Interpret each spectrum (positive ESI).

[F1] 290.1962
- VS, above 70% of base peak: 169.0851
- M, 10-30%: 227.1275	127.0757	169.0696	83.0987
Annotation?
Best ion formula, uncertain: C14H28NO5+. A better scan would help confirm this. Much of the strong signal is not assigned to this ion. The spectrum may be mixed. Eluted at 5.8 min. Energy setting: 30.

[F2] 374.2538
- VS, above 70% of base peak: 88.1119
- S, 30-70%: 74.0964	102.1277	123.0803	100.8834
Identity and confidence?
Best ion formula, uncertain: C19H36NO6+. Confidence 0.74. The spectrum may be mixed. Eluted at 5.8 min. Energy setting: 30.
Fragment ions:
  123.0803 C8H11O+
  102.1277 C6H16N+
  88.1119 C5H14N+
  74.0964 C4H12N+

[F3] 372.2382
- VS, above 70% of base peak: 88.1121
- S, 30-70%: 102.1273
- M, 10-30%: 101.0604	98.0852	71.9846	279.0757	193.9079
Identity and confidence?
Best ion formula, uncertain: C19H34NO6+. A better scan would help confirm this. Confidence 0.70. The spectrum may be mixed. Eluted at 5.8 min. Energy setting: 30.
Fragment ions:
  102.1273 C6H16N+
  101.0604 C5H9O2+
  88.1121 C5H14N+

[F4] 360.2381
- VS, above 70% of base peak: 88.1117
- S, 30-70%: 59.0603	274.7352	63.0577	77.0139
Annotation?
Best ion formula, uncertain: C18H34NO6+. A better scan would help confirm this. Much of the strong signal is not assigned to this ion. The spectrum may be mixed. Eluted at 5.8 min. Energy setting: 30.

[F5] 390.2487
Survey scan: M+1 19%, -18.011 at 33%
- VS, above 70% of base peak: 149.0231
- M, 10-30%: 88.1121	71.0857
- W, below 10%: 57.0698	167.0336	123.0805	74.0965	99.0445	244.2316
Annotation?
Best ion formula, uncertain: C19H36NO7+. Another ion of the same compound would help confirm this. Confidence 0.62. Eluted at 5.8 min. Energy setting: 30.
Fragment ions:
  167.0336 C8H7O4+
  149.0231 C8H5O3+
  123.0805 C8H11O+
  99.0445 C5H7O2+
  88.1121 C5H14N+
  74.0965 C4H12N+
  71.0857 C5H11+
  57.0698 C4H9+

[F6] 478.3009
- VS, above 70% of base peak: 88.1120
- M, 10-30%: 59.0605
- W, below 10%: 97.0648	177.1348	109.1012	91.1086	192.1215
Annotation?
Fragments with one fitting formula: 109.1012 C8H13+, 97.0648 C6H9O+, 88.1120 C5H14N+, 59.0605 C2H7N2+. The spectrum may be mixed. Eluted at 5.8 min. Energy setting: 30.

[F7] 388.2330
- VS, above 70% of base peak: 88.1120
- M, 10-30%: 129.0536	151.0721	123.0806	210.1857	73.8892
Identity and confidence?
Best ion formula, uncertain: C19H34NO7+. A better scan would help confirm this. Confidence 0.85. The spectrum may be mixed. Eluted at 5.8 min. Energy setting: 30.
Fragment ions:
  210.1857 C13H24NO+ (loss of C6H10O6)
  129.0536 C6H9O3+
  123.0806 C8H11O+
  88.1120 C5H14N+

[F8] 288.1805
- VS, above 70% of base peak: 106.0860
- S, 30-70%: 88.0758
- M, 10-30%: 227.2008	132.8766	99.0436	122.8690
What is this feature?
Composition C14H26NO5+; not identified further. A better scan would help confirm this. Confidence 0.95. The spectrum may be mixed. Eluted at 5.8 min. Energy setting: 30.
Fragment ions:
  106.0860 C4H12NO2+ (loss of C10H14O3)
  99.0436 C5H7O2+ (loss of C9H19NO3)
  88.0758 C4H10NO+

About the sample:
Sample origin: Caenorhabditis elegans
Instrument: Thermo Orbitrap ID-X Tribrid
Run details: material: whole worms (day 1 adults); method: positive mode lipidomics, C18; genotype: wild type; time: day 1 adult; medium: NGM plates with OP50, 51 mM NaCl; chromatography: Reversed phase; Thermo Accucore Vanquish C18+ UHPLC (100 x 2.1mm, 1.5um)
Dataset: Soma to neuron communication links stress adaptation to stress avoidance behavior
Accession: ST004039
